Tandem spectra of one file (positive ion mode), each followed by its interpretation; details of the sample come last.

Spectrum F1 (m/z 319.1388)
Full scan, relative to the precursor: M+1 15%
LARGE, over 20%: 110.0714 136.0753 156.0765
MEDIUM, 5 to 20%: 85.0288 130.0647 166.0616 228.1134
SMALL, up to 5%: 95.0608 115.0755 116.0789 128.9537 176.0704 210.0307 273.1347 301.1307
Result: [M+H]+ of C15H18N4O4; a weak lead is YH dipeptide, NC(Cc1ccc(O)cc1)C(=O)NC(Cc1cnc[nH]1)C(=O)O or something close to it. Class: Carboxylic acids and derivatives. Retention time: 3.6 min. Collision energy 35.
Candidates for C15H18N4O4 [M+H]+, with the chance of each: YH dipeptide, NC(Cc1ccc(O)cc1)C(=O)NC(Cc1cnc[nH]1)C(=O)O: 0.43; something else: 0.57
Peak assignments: 85.0288 C4H5O2+; 110.0714 C5H8N3+; 130.0647 C9H8N+; 136.0753 C8H10NO+; 156.0765 C6H10N3O2+; 166.0616 C7H8N3O2+; 176.0704 C10H10NO2+; 228.1134 C13H14N3O+; 301.1307 C15H17N4O3+

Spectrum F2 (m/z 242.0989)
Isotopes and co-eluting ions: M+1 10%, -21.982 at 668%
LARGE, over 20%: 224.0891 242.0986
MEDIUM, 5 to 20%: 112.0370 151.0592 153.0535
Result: Likely pantothenic acid, CC(C)(CO)C(O)C(=O)NCCC(=O)O (C9H17NO5, [M+Na]+). Retention time: 2.7 min. Collision energy 35.
Candidates for C9H17NO5 [M+Na]+, with the chance of each: pantothenic acid, CC(C)(CO)C(O)C(=O)NCCC(=O)O: 0.84; something else: 0.16
Peak assignments: 112.0370 C3H7NNaO2+; 151.0592 C5H11O5+; 224.0891 C9H15NNaO4+; 242.0986 C9H17NNaO5+ (precursor)

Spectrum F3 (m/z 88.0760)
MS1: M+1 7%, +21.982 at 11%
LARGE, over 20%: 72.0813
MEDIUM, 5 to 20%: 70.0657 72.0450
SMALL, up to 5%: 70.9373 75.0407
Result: Likely formula C4H9NO ([M+H]+, ion C4H10NO+). Retention time: 5.1 min. Collision energy 35.

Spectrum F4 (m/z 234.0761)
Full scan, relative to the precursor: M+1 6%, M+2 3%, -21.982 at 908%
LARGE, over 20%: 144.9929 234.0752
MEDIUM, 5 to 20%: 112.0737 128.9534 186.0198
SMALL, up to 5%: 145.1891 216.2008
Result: [M+Na]+ of C7H17NO4S; best candidate, uncertain: C[N+](C)(CCO)CCCS(=O)(=O)[O-]. Class: Organic sulfonic acids and derivatives. Retention time: 2.7 min. Collision energy 35.
Candidates for C7H17NO4S [M+Na]+, with the chance of each: C[N+](C)(CCO)CCCS(=O)(=O)[O-]: 0.52; something else: 0.48
Peak assignments: 112.0737 C4H11NNaO+; 144.9929 C3H6NaO3S+; 234.0752 C7H17NNaO4S+ (precursor)

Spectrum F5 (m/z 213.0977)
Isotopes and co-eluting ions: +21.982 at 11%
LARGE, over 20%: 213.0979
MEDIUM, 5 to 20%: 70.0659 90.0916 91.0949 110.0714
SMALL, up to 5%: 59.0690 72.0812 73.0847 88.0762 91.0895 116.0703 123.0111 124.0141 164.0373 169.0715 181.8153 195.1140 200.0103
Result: The ion is C7H18NO4S+. What was isolated is the M+1 isotope of that ion. Retention time: 5.1 min. Collision energy 35.

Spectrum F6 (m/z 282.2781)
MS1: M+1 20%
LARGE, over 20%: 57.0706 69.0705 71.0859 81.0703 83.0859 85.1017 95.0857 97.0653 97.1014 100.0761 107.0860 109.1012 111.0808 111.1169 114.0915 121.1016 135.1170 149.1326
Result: Likely formula C18H35NO ([M+H]+, ion C18H36NO+). Class: Fatty Acyls. Retention time: 3.4 min. Collision energy 35.
Peak assignments: 57.0706 C4H9+; 69.0705 C5H9+; 71.0859 C5H11+; 81.0703 C6H9+; 83.0859 C6H11+; 85.1017 C6H13+; 95.0857 C7H11+; 97.0653 C6H9O+; 97.1014 C7H13+; 100.0761 C5H10NO+; 107.0860 C8H11+; 109.1012 C8H13+; 111.0808 C7H11O+; 111.1169 C8H15+; 114.0915 C6H12NO+; 121.1016 C9H13+; 135.1170 C10H15+; 149.1326 C11H17+

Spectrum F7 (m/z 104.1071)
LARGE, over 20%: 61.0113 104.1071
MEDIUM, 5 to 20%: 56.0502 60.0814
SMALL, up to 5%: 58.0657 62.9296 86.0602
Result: The ion is C5H14NO+. May be an in-source fragment. The spectrum may be mixed. Retention time: 2.0 min. Collision energy 35.

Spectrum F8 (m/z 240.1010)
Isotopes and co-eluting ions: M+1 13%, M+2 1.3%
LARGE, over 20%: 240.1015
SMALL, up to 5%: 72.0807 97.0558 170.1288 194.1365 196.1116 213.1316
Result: Neutral losses: CO2 to 196.1116. By mass alone: 72.0807 C4H10N+. No confident formula. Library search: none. Retention time: 3.5 min. Collision energy 35.

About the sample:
Species: Mus musculus
Acquired on: Thermo Q Exactive Orbitrap
Method: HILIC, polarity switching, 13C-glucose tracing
Genotype: Akita (diabetic dam)
Material: placenta
This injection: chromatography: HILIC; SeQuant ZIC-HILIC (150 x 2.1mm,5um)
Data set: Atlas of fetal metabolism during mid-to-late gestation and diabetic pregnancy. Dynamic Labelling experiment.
